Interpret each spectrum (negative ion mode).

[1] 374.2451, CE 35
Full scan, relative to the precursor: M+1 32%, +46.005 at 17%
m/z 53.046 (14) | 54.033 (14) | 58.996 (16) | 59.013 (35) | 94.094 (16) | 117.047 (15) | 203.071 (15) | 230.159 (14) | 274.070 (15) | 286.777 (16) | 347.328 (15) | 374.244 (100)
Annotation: Tentative composition C21H32N3O3-. This ion alone may not settle the call. Retention time: 7.8 min.

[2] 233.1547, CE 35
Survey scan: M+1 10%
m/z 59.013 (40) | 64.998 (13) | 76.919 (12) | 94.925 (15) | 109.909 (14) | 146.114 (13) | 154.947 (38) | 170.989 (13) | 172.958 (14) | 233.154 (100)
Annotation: Tentative composition C15H21O2-. This scan alone may not settle the call. Retention time: 7.8 min.

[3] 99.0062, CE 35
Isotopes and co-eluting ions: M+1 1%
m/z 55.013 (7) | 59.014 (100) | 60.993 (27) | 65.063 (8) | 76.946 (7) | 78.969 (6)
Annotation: Probably not a sample metabolite as such: salt cluster ion, C2H4O3Na-. This scan alone may not settle the call. Retention time: 7.8 min.

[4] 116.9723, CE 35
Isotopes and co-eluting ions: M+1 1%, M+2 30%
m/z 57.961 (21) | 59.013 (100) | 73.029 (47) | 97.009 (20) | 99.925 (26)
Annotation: No confident formula. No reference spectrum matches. Retention time: 7.8 min.

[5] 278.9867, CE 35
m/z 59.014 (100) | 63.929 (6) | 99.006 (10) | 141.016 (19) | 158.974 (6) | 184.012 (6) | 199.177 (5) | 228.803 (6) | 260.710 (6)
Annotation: Probably not a sample metabolite as such: salt cluster ion, C4H10O9PNa2-. The spectrum may be mixed. Retention time: 7.8 min.

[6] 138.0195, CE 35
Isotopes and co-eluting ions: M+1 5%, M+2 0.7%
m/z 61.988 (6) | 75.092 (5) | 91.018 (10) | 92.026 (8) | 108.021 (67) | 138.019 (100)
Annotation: Ion C6H4NO3-, likely [M-H]- of C6H5NO3; structure open. Retention time: 7.8 min.

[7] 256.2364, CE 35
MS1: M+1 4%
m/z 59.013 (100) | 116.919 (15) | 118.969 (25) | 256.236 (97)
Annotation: Ion C16H31O2-, likely [M-H]- of C16H32O2; structure open. What was isolated is the M+1 isotope of that ion. Retention time: 7.8 min.

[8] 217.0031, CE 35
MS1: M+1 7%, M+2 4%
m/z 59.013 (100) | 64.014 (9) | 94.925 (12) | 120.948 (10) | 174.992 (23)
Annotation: Precursor loses C2H2O to 174.992. Ranked ion formulas (unconfirmed): C5H5N4O4S- 0.13; C4H11O6P2- 0.12. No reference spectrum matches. Retention time: 7.8 min.

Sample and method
Organism: Vibrio cholerae
Instrument: Thermo Fusion Orbitrap
Material: bacterial cells
Strain: N16961 background
Method: hilic neg
Sample: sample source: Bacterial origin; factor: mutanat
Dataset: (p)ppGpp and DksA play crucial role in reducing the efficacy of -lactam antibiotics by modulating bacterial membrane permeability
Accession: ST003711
